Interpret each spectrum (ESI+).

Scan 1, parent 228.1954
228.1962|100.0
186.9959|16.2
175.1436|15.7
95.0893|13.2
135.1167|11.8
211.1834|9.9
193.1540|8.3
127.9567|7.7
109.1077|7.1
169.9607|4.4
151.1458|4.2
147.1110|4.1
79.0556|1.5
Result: Ion formula probably C13H26NO2+. Observed at 3.3 min.

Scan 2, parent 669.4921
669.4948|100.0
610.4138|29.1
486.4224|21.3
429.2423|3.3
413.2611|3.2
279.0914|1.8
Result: Ion formula probably C35H71N2NaO6P+. Observed at 4.3 min.

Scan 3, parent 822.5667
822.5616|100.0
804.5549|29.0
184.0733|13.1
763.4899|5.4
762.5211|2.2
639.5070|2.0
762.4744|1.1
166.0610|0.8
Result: Likely the lipid PC 38:6;O (C46H80NO9P, [M+H]+). Observed at 4.9 min.
Peak assignments: 822.5616: C46H81NO9P+ precursor; 804.5549: C46H79NO8P+ loss of H2O; 763.4899: C43H72O9P+ loss of C3H9N; 184.0733: C5H15NO4P+

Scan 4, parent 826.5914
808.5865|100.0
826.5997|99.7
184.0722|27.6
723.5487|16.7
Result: Likely the lipid PC 38:4;O (C46H84NO9P, [M+H]+). Observed at 5.3 min.
Peak assignments: 826.5997: C46H85NO9P+ precursor; 808.5865: C46H83NO8P+ loss of H2O; 184.0722: C5H15NO4P+

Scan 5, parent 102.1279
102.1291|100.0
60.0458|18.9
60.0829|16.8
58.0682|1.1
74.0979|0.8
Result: Ion formula probably C6H16N+. Observed at 3.4 min.

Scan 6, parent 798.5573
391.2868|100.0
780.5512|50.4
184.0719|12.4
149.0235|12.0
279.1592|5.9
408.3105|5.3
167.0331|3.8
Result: Likely formula C44H80NO9P ([M+H]+, ion C44H81NO9P+). Class: Glycerophospholipids. Observed at 3.9 min.
Peak assignments: 780.5512: C44H79NO8P+ loss of H2O; 408.3105: C24H42NO4+; 279.1592: C16H23O4+; 184.0719: C9H12O4+•; 149.0235: C8H5O3+

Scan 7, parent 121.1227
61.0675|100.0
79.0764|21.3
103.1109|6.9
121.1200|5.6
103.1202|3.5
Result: Ion formula probably C6H17O2+. Much of the strong signal is not assigned to this ion. Observed at 2.9 min.

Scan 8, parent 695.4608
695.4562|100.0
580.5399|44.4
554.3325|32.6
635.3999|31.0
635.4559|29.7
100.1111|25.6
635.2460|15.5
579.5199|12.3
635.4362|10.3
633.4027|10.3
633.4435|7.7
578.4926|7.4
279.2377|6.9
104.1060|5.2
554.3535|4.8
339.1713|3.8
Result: Low-mass fragments fit 104.1060 C5H14NO+, 100.1111 C6H14N+. No formula scored well. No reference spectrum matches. Observed at 2.5 min.

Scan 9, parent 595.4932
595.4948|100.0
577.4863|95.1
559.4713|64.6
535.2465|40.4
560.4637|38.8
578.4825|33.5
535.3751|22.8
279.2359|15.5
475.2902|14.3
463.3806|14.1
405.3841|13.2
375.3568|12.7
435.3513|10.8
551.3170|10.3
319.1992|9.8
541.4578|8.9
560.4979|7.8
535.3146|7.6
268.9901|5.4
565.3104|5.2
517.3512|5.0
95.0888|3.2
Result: Ion formula probably C36H67O6+. Observed at 2.5 min.

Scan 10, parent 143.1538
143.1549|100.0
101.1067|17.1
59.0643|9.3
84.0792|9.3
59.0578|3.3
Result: Likely formula C8H18N2 ([M+H]+, ion C8H19N2+). Observed at 2.8 min.

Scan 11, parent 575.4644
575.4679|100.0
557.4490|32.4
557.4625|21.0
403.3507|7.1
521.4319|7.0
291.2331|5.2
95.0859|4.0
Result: Neutral losses: 3 H2O to 521.4319. Low-mass fragments fit 95.0859 C7H11+. No formula scored well. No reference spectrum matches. Observed at 2.6 min.

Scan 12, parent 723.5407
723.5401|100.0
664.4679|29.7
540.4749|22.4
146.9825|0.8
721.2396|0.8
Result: A weak lead: SM 34:2;O2, C39H77N2O6P, [M+Na]+. Observed at 5.3 min.
Peak assignments: 723.5401: C39H77N2NaO6P+ precursor; 664.4679: C36H68NNaO6P+ loss of C3H9N

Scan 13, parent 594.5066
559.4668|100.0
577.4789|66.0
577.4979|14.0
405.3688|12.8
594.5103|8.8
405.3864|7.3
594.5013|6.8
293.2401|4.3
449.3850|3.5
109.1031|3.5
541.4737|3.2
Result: Neutral losses: NH3 to 577.4789. Formula candidates: C34H69NNaO5+ (66% of fragment height). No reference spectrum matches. Observed at 3.1 min.

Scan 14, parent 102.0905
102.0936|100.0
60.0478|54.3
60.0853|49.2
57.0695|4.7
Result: Ion formula probably C5H12NO+. Observed at 3.1 min.

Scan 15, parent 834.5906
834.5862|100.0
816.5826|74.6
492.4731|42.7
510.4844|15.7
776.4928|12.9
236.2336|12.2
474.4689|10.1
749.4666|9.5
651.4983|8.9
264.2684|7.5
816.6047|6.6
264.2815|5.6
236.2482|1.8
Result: Neutral losses: H2O to 816.5826, C12H20O10 to 510.4844. No formula scored well. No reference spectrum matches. Observed at 5.1 min.

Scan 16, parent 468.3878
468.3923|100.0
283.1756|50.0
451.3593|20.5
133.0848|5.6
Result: Likely formula C24H50O7 ([M+NH4]+, ion C24H54NO7+). Observed at 4.5 min.
Possible structures for C24H50O7 [M+NH4]+ (probability): Hexaethylene glycol monododecyl ether, CCCCCCCCCCCCOCCOCCOCCOCCOCCOCCO: 46%; something else: 54%
Peak assignments: 468.3923: C24H54NO7+ precursor; 283.1756: C12H27O7+

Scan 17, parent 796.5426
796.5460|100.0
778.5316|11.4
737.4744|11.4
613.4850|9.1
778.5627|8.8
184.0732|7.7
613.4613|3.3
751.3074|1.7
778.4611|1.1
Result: Ion formula probably C44H79NO9P+. Observed at 4.4 min.
Peak assignments: 796.5460: C44H79NO9P+ precursor; 737.4744: C41H70O9P+ loss of C3H9N; 184.0732: C5H15NO4P+

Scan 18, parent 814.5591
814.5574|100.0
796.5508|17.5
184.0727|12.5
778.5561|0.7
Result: Likely the lipid PC 36:4;O2 (C44H80NO10P, [M+H]+). Observed at 3.7 min.
Peak assignments: 814.5574: C44H81NO10P+ precursor; 796.5508: C44H79NO9P+ loss of H2O; 184.0727: C5H15NO4P+

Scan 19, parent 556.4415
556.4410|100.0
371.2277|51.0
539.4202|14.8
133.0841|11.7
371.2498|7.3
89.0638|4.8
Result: Ion formula probably C28H62NO9+. The call may need more than this one scan. Observed at 3.4 min.
Possible structures for C28H58O9 [M+NH4]+ (probability): Octaethylene glycol monododecyl ether, CCCCCCCCCCCCOCCOCCOCCOCCOCCOCCOCCOCCO: 45%; something else: 55%
Peak assignments: 556.4410: C28H62NO9+ precursor; 371.2277: C16H35O9+

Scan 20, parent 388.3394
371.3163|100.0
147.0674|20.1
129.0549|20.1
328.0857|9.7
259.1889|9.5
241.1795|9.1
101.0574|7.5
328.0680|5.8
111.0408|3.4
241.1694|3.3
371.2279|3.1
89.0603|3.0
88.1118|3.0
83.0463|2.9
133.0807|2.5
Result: [M+NH4]+ of C22H42O4, probably Di(2-ethylhexyl) adipate, CCCCC(CC)COC(=O)CCCCC(=O)OCC(CC)CCCC. Class: Fatty Acyls. Observed at 4.2 min.
Possible structures for C22H42O4 [M+NH4]+ (probability): Di(2-ethylhexyl) adipate, CCCCC(CC)COC(=O)CCCCC(=O)OCC(CC)CCCC: 83%; Dioctyl adipate, CCCCCCCCOC(=O)CCCCC(=O)OCCCCCCCC: 7%; something else: 10%
Peak assignments: 371.3163: C22H43O4+ loss of NH3; 259.1889: C14H27O4+ (piece *OC(=O)CCCCC(=O)OCC(CC)CCCC); 129.0549: C6H9O3+

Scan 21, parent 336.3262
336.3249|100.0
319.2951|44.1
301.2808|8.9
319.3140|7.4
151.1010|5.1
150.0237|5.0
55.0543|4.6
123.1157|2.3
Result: Ion formula probably C22H42NO+. A better scan would help confirm this. Observed at 3.8 min.

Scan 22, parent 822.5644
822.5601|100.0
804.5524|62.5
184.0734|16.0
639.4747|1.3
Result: Likely the lipid PC 38:6;O (C46H80NO9P, [M+H]+). Observed at 4.6 min.
Peak assignments: 822.5601: C46H81NO9P+ precursor; 804.5524: C46H79NO8P+ loss of H2O; 184.0734: C5H15NO4P+

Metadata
Run type: pooled QC
Method: positive mode
Project: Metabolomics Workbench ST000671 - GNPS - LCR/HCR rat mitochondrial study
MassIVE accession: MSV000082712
